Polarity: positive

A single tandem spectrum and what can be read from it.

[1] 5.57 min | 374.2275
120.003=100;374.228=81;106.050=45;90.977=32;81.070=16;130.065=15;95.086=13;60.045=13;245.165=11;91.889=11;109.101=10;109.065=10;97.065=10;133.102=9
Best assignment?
Low-mass fragments fit 133.102 C10H13+, 130.065 C9H8N+, 109.101 C8H13+, 109.065 C7H9O+, 106.050 C3H8NO3+, 97.065 C6H9O+, 95.086 C7H11+, 81.070 C6H9+, 60.045 C2H6NO+.
